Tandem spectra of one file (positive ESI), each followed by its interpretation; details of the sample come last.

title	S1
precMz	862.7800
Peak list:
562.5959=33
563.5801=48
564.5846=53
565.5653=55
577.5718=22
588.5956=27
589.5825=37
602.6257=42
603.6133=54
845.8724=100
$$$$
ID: Best ion formula, uncertain: C54H102NO6+. The selected precursor is its M+2 isotope peak. RT = 1653 s

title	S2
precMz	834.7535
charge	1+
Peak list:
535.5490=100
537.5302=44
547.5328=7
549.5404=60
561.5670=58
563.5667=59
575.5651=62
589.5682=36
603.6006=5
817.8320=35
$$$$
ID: Ion formula C52H100NO6+; adduct and structure open. This scan alone may not settle the call. RT = 1649 s

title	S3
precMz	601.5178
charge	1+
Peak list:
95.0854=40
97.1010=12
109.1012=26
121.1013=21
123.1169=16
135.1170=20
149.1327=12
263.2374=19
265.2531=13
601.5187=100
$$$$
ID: C39H69O4+; most likely C39H70O5 as [M+H-H2O]+. No structure assigned. RT = 1638 s.
Peak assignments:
- 95.0854 = C7H11+
- 97.1010 = C7H13+
- 109.1012 = C8H13+
- 121.1013 = C9H13+
- 123.1169 = C9H15+
- 135.1170 = C10H15+
- 149.1327 = C11H17+
- 263.2374 = C18H31O+
- 265.2531 = C18H33O+
- 601.5187 = C39H69O4+ precursor

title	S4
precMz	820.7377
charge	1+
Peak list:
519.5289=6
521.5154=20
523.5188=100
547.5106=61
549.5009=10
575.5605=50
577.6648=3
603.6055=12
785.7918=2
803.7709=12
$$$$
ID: Ion formula C51H98NO6+; adduct and structure open. This scan alone may not settle the call. RT = 1641 s

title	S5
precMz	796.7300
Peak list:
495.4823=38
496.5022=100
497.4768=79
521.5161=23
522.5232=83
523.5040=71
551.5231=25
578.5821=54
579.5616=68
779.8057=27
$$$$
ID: Best ion formula, uncertain: C49H96NO6+. The selected precursor is its M+2 isotope peak. RT = 1636 s

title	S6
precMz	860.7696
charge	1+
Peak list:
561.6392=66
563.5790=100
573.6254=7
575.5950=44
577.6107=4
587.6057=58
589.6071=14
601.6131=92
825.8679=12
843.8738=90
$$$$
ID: Best ion formula, uncertain: C54H102NO6+. RT = 1651 s

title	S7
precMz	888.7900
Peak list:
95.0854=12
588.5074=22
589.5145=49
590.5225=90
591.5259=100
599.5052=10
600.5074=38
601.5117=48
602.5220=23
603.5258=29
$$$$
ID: Best ion formula, uncertain: C56H104NO6+. The selected precursor is its M+2 isotope peak. RT = 1657 s

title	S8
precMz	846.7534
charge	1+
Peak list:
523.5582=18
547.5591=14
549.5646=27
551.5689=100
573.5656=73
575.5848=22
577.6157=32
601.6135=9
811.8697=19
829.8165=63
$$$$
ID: Ion formula C53H100NO6+; adduct and structure open. This scan alone may not settle the call. RT = 1653 s

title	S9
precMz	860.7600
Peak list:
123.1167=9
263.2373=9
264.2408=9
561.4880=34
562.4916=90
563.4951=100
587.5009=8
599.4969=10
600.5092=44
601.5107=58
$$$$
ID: Best ion formula, uncertain: C54H100NO6+. The selected precursor is its M+2 isotope peak. RT = 1627 s

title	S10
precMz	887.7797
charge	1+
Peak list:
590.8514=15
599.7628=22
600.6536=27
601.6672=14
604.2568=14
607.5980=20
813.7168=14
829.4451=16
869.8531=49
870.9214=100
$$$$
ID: Best ion formula, uncertain: C55H103N2O6+. This ion alone may not settle the call. RT = 1639 s

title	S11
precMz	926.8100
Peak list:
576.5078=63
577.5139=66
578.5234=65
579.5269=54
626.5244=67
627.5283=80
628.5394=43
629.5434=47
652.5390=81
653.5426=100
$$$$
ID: Ion formula C59H106NO6+; adduct and structure open. The selected precursor is its M+2 isotope peak. RT = 1655 s

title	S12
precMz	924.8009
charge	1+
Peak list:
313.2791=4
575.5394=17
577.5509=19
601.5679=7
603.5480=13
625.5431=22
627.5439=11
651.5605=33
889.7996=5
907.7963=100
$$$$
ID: Best ion formula, uncertain: C59H106NO6+. RT = 1655 s.
Peak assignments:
- 575.5394 = C38H71O3+
- 603.5480 = C43H71O+
- 651.5605 = C43H73NO3+•
- 907.7963 = C59H105NO5+•

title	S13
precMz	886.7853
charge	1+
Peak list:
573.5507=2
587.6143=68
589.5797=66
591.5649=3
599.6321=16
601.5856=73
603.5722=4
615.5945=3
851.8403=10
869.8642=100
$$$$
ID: Ion formula C56H104NO6+; adduct and structure open. This scan alone may not settle the call. Much of the strong signal is not assigned to this ion. RT = 1651 s

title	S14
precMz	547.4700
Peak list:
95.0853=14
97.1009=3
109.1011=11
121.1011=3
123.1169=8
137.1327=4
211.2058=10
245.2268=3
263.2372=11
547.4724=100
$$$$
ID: C35H63O4+; most likely C35H64O5 as [M+H-H2O]+. No structure assigned. RT = 1639 s.
Peak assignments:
- 95.0853 = C7H11+
- 97.1009 = C7H13+
- 109.1011 = C8H13+
- 121.1011 = C9H13+
- 123.1169 = C9H15+
- 137.1327 = C10H17+
- 211.2058 = C14H27O+
- 245.2268 = C18H29+
- 263.2372 = C18H31O+
- 547.4724 = C35H63O4+ precursor

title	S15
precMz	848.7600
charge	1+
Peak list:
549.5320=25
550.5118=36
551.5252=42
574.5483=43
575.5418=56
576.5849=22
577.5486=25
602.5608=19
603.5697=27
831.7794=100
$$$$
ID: Ion formula C53H100NO6+; adduct and structure open. The selected precursor is its M+2 isotope peak. RT = 1645 s

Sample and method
Organism or sample type: Homo sapiens
Acquired on: LTQ Velos ETD
Study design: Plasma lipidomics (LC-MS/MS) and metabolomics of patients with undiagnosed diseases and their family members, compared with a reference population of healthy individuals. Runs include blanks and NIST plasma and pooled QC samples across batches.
Method: LC-MS/MS lipidomics, positive mode
Clinical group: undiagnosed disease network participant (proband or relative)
Material: blood plasma
Study: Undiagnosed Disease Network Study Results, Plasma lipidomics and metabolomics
